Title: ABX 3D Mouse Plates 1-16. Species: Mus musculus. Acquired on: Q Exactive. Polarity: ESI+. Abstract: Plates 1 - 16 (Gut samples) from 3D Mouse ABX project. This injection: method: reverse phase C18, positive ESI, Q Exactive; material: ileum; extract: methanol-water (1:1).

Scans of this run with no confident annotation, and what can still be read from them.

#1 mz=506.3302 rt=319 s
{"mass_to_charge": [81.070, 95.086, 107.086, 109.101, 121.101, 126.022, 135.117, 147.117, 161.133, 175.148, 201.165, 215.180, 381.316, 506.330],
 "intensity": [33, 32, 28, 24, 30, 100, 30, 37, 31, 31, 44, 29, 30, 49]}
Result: [M+H-2H2O]+ of C29H51NO6S; a weak lead is 3alpha,7alpha-dihydroxy-5beta-cholestan-26-oyl taurine, CC(CCCC(C)C1CCC2C3C(O)CC4CC(O)CCC4(C)C3CCC12C)C(=O)NCCS(=O)(=O)O or something close to it.
Structure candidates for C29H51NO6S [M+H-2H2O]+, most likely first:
- 3alpha,7alpha-dihydroxy-5beta-cholestan-26-oyl taurine, CC(CCCC(C)C1CCC2C3C(O)CC4CC(O)CCC4(C)C3CCC12C)C(=O)NCCS(=O)(=O)O (39%)
- something else (61%)
Assigned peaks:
- m/z 81.070 C6H9+
- m/z 95.086 C7H11+
- m/z 107.086 C8H11+
- m/z 109.101 C8H13+
- m/z 121.101 C9H13+
- m/z 126.022 C2H8NO3S+
- m/z 135.117 C10H15+
- m/z 147.117 C11H15+
- m/z 161.133 C12H17+
- m/z 175.148 C13H19+
- m/z 201.165 C15H21+
- m/z 215.180 C16H23+
- m/z 381.316 C27H41O+
- m/z 506.330 precursor

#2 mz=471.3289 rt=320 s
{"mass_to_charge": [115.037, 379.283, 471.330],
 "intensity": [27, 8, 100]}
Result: Tentative composition C24H48NaO7+.
Assigned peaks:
- m/z 115.037 C3H8NaO3+
- m/z 379.283 C21H40NaO4+
- m/z 471.330 precursor

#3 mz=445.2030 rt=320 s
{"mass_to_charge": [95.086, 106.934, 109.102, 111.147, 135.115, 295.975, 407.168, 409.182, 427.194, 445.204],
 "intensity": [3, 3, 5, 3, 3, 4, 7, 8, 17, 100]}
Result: Tentative composition C28H30ClN2O+. A better scan would help confirm this.

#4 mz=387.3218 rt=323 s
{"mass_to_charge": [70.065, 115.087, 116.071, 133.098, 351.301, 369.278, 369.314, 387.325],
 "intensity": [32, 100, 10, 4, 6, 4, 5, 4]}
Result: [M+H]+ of C21H42N2O4; a weak lead is 3-hydroxyhexadecanoyl ornithine, CCCCCCCCCCCCCC(O)CC(=O)NC(CCCN)C(=O)O or something close to it.
Structure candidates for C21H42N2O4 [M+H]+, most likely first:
- 3-hydroxyhexadecanoyl ornithine, CCCCCCCCCCCCCC(O)CC(=O)NC(CCCN)C(=O)O (56%)
- something else (44%)
Assigned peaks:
- m/z 70.065 C4H8N+
- m/z 115.087 C5H11N2O+
- m/z 116.071 C5H10NO2+
- m/z 351.301 C21H39N2O2+
- m/z 387.325 precursor

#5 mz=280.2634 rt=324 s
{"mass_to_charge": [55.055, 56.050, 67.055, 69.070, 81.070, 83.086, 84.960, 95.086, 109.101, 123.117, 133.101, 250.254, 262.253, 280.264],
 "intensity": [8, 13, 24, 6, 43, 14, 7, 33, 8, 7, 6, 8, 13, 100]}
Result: A weak lead: SPB 18:2;O2, C18H35NO2, [M+H-H2O]+.
Assigned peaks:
- m/z 55.055 C4H7+
- m/z 56.050 C3H6N+
- m/z 67.055 C5H7+
- m/z 69.070 C5H9+
- m/z 81.070 C6H9+
- m/z 83.086 C6H11+
- m/z 95.086 C7H11+
- m/z 109.101 C8H13+
- m/z 123.117 C9H15+
- m/z 133.101 C10H13+
- m/z 250.254 C17H32N+
- m/z 262.253 C18H32N+
- m/z 280.264 precursor

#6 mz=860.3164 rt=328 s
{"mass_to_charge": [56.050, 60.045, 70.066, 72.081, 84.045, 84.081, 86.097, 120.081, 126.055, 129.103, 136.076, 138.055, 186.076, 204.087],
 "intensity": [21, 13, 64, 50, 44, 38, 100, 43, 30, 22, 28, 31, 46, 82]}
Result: Tentative composition C33H54N3O23+. A better scan would help confirm this.
Assigned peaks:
- m/z 56.050 C3H6N+
- m/z 60.045 C2H6NO+
- m/z 70.066 C4H8N+
- m/z 72.081 C4H10N+
- m/z 84.045 C4H6NO+
- m/z 84.081 C5H10N+
- m/z 86.097 C5H12N+
- m/z 120.081 C8H10N+
- m/z 126.055 C6H8NO2+
- m/z 136.076 C8H10NO+
- m/z 138.055 C7H8NO2+
- m/z 186.076 C8H12NO4+
- m/z 204.087 C8H14NO5+

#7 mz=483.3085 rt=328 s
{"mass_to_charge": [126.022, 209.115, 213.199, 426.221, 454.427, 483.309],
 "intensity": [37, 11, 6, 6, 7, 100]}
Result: Tentative composition C28H44NaO5+. A better scan would help confirm this.

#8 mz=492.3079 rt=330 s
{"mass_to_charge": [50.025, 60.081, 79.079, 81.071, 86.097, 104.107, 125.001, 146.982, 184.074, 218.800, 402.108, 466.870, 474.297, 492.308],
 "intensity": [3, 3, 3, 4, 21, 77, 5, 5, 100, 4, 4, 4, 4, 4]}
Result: A weak lead: LPC 16:2, C24H46NO7P, [M+H]+.
Assigned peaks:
- m/z 86.097 C5H12N+
- m/z 104.107 C5H14NO+
- m/z 125.001 C2H6O4P+
- m/z 184.074 C5H15NO4P+
- m/z 474.297 C24H45NO6P+
- m/z 492.308 precursor
